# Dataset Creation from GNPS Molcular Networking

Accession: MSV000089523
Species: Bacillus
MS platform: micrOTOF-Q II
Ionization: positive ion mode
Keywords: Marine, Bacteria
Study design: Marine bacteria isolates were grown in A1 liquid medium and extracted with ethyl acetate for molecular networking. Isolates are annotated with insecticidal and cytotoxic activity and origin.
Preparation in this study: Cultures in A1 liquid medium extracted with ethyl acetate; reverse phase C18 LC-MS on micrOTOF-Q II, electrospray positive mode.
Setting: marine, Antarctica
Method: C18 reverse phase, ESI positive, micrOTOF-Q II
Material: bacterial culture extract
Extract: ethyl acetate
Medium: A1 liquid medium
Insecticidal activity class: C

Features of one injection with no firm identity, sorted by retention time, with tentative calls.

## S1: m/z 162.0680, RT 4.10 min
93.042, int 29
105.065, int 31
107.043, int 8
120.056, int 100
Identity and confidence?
Ion formula probably C8H8N3O+. A better scan would help confirm this.

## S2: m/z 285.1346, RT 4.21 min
93.041, int 16
95.058, int 30
96.042, int 22
110.071, int 100 = C5H8N3+
113.030, int 27
120.081, int 29 = C8H10N+
144.062, int 13
257.129, int 30
267.155, int 15
268.113, int 19
Identity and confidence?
Ion formula probably C15H17N4O2+. Likely class: Carboxylic acids and derivatives. A better scan would help confirm this. Estimated probability 0.84.
Ranked candidates: Phe-his, NC(Cc1ccccc1)C(=O)NC(Cc1cnc[nH]1)C(=O)O as [M+H-H2O]+ (0.24); CYCLO(-HIS-PHE), O=C1NC(Cc2cnc[nH]2)C(=O)NC1Cc1ccccc1 as [M+H]+ (0.23); not listed (0.53)

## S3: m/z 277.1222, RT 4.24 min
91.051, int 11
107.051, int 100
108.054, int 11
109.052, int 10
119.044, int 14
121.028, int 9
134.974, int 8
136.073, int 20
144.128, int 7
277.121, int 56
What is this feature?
Candidate ion formulas, none certain: C11H21N2O4S+ (80% of fragment height). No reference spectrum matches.

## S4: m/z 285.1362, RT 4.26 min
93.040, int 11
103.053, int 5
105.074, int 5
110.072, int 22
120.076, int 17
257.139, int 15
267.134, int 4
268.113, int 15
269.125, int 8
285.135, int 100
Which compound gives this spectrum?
Ion formula probably C15H17N4O2+. A better scan would help confirm this.

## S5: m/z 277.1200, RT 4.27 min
91.054, int 10 = C7H7+
92.060, int 6
103.052, int 9 = C8H7+
107.050, int 100 = C7H7O+
108.052, int 10
111.050, int 8
118.060, int 8
119.046, int 23 = C3H7N2O3+
136.080, int 14
277.119, int 45 = C14H17N2O4+ precursor
What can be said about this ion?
Tentatively cyclo(3-Hydroxy-Pro-Tyr), O=C1NC(Cc2ccc(O)cc2)C(=O)N2CC(O)CC12 or a related isomer (C14H16N2O4, [M+H]+). Likely class: Carboxylic acids and derivatives. A better scan would help confirm this. Estimated probability 0.51.
Ranked candidates for C14H16N2O4 [M+H]+: cyclo(3-Hydroxy-Pro-Tyr), O=C1NC(Cc2ccc(O)cc2)C(=O)N2CC(O)CC12 (0.39); not listed (0.61)

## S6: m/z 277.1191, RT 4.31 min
91.047, int 13
95.035, int 8 = C2H7O4+
107.047, int 100 = C7H7O+
109.002, int 8 = C4HN2O2+
114.057, int 7
119.055, int 7
121.034, int 9
129.057, int 8
275.117, int 8
277.119, int 71 = C14H17N2O4+ precursor
What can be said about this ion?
Tentatively cyclo(3-Hydroxy-Pro-Tyr), O=C1NC(Cc2ccc(O)cc2)C(=O)N2CC(O)CC12 or a related isomer (C14H16N2O4, [M+H]+). Likely class: Carboxylic acids and derivatives. A better scan would help confirm this. Estimated probability 0.51.
Ranked candidates for C14H16N2O4 [M+H]+: cyclo(3-Hydroxy-Pro-Tyr), O=C1NC(Cc2ccc(O)cc2)C(=O)N2CC(O)CC12 (0.39); not listed (0.61)

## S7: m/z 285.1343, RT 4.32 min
93.041, int 16
103.051, int 20 = C3H7N2O2+
104.060, int 4
108.059, int 3
110.072, int 41 = C5H8N3+
120.084, int 14
130.069, int 4
257.141, int 12 = C14H17N4O+
268.103, int 12
285.133, int 100 = C15H17N4O2+ precursor
What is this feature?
Ion formula probably C15H17N4O2+. Likely class: Carboxylic acids and derivatives. Estimated probability 0.58.
Ranked candidates for C15H16N4O2 [M+H]+: CYCLO(-HIS-PHE), O=C1NC(Cc2cnc[nH]2)C(=O)NC1Cc1ccccc1 (0.38); not listed (0.62)

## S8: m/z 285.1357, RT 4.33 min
91.047, int 4
93.042, int 17
103.053, int 17 = C8H7+
110.073, int 54
120.073, int 17
122.047, int 4
257.134, int 13
266.135, int 4
268.104, int 9 = C15H14N3O2+
285.135, int 100 = C15H17N4O2+ precursor
What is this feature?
Ion formula probably C15H17N4O2+. Likely class: Carboxylic acids and derivatives. Estimated probability 0.86.
Ranked candidates: Phe-his, NC(Cc1ccccc1)C(=O)NC(Cc1cnc[nH]1)C(=O)O as [M+H-H2O]+ (0.30); CYCLO(-HIS-PHE), O=C1NC(Cc2cnc[nH]2)C(=O)NC1Cc1ccccc1 as [M+H]+ (0.30); not listed (0.40)

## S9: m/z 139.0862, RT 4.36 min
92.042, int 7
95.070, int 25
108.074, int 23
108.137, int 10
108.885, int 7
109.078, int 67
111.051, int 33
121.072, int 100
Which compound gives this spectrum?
Composition C7H11N2O+; not identified further. A better scan would help confirm this.

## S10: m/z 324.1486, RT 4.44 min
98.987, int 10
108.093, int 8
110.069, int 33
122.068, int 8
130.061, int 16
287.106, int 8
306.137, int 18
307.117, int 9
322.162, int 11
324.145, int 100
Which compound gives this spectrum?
Losses from the precursor: H2O to 306.137. No confident formula. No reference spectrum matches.

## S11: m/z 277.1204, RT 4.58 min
91.048, int 17 = C2H7N2O2+
107.047, int 77 = C7H7O+
108.051, int 9
111.057, int 4
115.992, int 5
119.044, int 7 = C3H7N2O3+
128.068, int 8
136.070, int 9
147.068, int 6
277.118, int 100 = C14H17N2O4+ precursor
What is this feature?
Tentatively cyclo(3-Hydroxy-Pro-Tyr), O=C1NC(Cc2ccc(O)cc2)C(=O)N2CC(O)CC12 or a related isomer (C14H16N2O4, [M+H]+). Likely class: Carboxylic acids and derivatives. A better scan would help confirm this. Estimated probability 0.51.
Ranked candidates for C14H16N2O4 [M+H]+: cyclo(3-Hydroxy-Pro-Tyr), O=C1NC(Cc2ccc(O)cc2)C(=O)N2CC(O)CC12 (0.39); not listed (0.61)

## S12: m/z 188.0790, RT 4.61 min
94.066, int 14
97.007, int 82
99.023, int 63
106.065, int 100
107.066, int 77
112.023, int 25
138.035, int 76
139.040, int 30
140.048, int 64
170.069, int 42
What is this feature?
Losses from the precursor: H2O to 170.069. Small ions: 94.066 C6H8N+. No confident formula. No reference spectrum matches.

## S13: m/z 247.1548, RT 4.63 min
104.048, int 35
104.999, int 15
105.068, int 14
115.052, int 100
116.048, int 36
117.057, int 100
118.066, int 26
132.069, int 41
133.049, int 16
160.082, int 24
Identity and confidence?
Candidate ion formulas, none certain: C13H19N4O+ (71% of fragment height). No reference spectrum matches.

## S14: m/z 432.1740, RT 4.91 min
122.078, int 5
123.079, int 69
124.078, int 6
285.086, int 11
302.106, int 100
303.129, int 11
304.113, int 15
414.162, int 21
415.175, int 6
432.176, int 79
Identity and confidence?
Losses from the precursor: H2O to 414.162, C5H7NO3 to 303.129. No confident formula. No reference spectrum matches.

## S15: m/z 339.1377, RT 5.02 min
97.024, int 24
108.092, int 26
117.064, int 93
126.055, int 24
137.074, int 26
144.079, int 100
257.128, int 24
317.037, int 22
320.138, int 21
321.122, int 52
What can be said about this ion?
Small ions: 117.064 C4H9N2O2+. Candidate ion formulas, none certain: C16H23N2O4S+ (70% of fragment height). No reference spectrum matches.
